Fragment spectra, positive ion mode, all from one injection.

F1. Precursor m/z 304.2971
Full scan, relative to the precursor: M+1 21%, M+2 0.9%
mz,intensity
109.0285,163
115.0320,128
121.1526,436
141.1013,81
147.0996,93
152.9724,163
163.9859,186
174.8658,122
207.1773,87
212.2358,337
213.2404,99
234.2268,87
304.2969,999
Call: Tentative composition C21H38N+. Eluted at 467 s. Energy setting: 10.

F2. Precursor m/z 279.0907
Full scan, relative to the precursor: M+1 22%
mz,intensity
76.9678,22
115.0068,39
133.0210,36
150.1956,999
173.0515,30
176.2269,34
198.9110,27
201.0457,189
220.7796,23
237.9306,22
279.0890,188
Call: Tentative composition C18H16OP+. Much of the strong signal is not assigned to this ion. Eluted at 466 s. Energy setting: 10.

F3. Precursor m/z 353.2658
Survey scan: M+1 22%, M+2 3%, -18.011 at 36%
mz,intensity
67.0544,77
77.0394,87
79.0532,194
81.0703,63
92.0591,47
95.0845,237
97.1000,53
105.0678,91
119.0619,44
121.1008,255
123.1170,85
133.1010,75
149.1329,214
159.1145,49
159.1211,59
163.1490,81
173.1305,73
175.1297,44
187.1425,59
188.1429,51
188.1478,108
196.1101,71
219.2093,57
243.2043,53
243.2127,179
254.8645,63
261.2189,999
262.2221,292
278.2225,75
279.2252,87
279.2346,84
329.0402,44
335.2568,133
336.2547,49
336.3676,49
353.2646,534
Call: Likely formula C21H36O4 ([M+H]+, ion C21H37O4+). Estimated probability 0.86. Eluted at 486 s. Energy setting: 10.
Peaks:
  353.2646 precursor
  335.2568 C21H35O3+ loss of H2O
  261.2189 C18H29O+ loss of C3H8O3
  219.2093 C16H27+
  149.1329 C11H17+
  133.1010 C10H13+
  123.1170 C9H15+
  121.1008 C9H13+
  97.1000 C7H13+
  95.0845 C7H11+
  81.0703 C6H9+
  79.0532 C6H7+
  67.0544 C5H7+

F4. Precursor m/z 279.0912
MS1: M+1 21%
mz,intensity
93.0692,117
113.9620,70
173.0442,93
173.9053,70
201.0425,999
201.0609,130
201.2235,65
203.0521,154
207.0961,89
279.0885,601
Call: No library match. Formula candidates: C10H20N2O3PS+ (69% of fragment height). Eluted at 503 s. Energy setting: 10.

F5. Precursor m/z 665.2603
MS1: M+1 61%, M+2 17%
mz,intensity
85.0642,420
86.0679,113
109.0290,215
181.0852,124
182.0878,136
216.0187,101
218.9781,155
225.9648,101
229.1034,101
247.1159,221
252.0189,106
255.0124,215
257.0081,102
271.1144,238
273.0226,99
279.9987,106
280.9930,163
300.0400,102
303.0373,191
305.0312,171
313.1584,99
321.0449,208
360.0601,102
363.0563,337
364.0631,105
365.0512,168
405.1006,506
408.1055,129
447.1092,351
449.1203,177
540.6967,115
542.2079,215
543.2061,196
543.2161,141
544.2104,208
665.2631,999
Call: Reads as multiply charged ion. Another ion of the same compound would help confirm this. Estimated probability 0.90. Eluted at 476 s. Energy setting: 10.

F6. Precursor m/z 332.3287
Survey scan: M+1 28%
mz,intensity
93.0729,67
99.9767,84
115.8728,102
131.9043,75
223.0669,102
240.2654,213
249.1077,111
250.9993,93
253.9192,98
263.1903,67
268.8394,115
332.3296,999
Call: Composition C23H42N+; not identified further. Eluted at 505 s. Energy setting: 10.

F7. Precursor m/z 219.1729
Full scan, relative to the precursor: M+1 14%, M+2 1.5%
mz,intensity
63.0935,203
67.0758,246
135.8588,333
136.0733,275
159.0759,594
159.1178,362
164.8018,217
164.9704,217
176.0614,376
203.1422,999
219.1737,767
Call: Tentative composition C15H23O+. Much of the strong signal is not assigned to this ion. Eluted at 483 s. Energy setting: 10.

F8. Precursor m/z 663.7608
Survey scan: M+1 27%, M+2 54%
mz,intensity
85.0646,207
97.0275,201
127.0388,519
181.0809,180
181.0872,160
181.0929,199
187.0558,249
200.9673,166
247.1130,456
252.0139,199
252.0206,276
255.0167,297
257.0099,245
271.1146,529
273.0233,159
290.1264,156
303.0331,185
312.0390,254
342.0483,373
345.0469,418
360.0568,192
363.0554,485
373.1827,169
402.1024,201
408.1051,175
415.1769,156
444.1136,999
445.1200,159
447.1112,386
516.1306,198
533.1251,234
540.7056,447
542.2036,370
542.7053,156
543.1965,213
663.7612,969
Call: Reads as multiply charged ion. Another ion of the same compound would help confirm this. Estimated probability 0.90. Eluted at 475 s. Energy setting: 10.

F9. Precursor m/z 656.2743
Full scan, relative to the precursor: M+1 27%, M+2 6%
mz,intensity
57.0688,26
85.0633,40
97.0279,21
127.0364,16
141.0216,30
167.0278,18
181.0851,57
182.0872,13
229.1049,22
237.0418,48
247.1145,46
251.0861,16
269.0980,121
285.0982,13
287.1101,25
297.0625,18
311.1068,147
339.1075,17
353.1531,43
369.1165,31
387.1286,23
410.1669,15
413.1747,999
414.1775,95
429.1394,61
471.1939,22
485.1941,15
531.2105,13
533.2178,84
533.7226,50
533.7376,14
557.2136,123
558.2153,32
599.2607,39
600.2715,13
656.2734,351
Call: Reads as multiply charged ion. Another ion of the same compound would help confirm this. Estimated probability 0.90. Eluted at 477 s. Energy setting: 10.

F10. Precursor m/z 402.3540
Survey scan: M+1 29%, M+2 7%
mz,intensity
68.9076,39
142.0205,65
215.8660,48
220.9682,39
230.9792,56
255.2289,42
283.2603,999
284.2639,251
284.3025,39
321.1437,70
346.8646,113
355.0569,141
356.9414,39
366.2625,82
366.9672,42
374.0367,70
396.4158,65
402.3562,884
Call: Tentatively 2-hexadecanoyloxyethyl-bis(2-hydroxyethyl)-methylazanium, CCCCCCCCCCCCCCCC(=O)OCC[N+](C)(CCO)CCO or a related isomer (C23H48NO4, [M]+). A better scan would help confirm this. Estimated probability 0.64. Eluted at 505 s. Energy setting: 10.
Chance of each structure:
  0.64 2-hexadecanoyloxyethyl-bis(2-hydroxyethyl)-methylazanium, CCCCCCCCCCCCCCCC(=O)OCC[N+](C)(CCO)CCO as [M]+
  0.03 2-[2-[2-(methylamino)ethoxy]ethoxy]ethyl hexadecanoate, CCCCCCCCCCCCCCCC(=O)OCCOCCOCCNC as [M+H]+
  0.33 not listed
Peaks:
  402.3562 precursor
  283.2603 C18H35O2+

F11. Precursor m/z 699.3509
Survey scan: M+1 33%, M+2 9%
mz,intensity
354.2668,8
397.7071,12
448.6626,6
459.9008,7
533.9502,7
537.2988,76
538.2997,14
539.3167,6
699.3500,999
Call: Tentative composition C33H56NaO14+. Estimated probability 0.64. Eluted at 486 s. Energy setting: 10.
Peaks:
  699.3500 precursor
  537.2988 C27H46NaO9+

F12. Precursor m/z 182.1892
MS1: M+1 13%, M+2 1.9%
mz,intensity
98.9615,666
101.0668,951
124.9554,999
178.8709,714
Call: Tentative composition C12H24N+. Much of the strong signal is not assigned to this ion. Eluted at 471 s. Energy setting: 10.

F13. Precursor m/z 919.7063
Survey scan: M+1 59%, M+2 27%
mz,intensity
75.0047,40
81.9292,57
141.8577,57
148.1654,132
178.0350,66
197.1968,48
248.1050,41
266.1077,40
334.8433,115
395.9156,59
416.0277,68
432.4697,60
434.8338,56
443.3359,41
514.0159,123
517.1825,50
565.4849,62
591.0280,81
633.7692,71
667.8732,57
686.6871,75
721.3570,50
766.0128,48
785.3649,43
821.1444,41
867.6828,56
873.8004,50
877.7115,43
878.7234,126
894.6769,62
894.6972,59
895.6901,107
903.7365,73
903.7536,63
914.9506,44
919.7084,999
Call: Tentative composition C57H100KO6+. Another ion of the same compound would help confirm this. Eluted at 505 s. Energy setting: 10.

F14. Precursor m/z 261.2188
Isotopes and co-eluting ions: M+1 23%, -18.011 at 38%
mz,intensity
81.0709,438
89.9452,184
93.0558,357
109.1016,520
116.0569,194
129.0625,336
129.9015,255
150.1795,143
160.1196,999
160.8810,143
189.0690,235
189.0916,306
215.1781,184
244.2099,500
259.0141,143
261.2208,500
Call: Composition C18H29O+; not identified further. Possibly formed in the source. Much of the strong signal is not assigned to this ion. Eluted at 487 s. Energy setting: 10.

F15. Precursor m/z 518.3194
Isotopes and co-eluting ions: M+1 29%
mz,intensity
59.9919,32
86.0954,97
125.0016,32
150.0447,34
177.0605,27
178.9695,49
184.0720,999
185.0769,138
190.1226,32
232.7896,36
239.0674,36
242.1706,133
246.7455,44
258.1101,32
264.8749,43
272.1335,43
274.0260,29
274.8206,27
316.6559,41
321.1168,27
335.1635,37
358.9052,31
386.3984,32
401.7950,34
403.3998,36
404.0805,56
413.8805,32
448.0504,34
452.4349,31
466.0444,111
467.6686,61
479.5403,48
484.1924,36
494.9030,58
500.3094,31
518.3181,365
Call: Likely formula C26H48NO7P ([M+H]+, ion C26H49NO7P+). Likely class: Glycerophospholipids. Estimated probability 0.80. Eluted at 492 s. Energy setting: 10.
Peaks:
  518.3181 precursor
  184.0720 C5H15NO4P+
  86.0954 C5H12N+

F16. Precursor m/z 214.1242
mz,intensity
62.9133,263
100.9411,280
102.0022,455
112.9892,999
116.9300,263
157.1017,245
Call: Tentative composition C11H20NOS+. Much of the strong signal is not assigned to this ion. Eluted at 462 s. Energy setting: 10.

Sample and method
MS platform: Waters SYNAPT G2-S
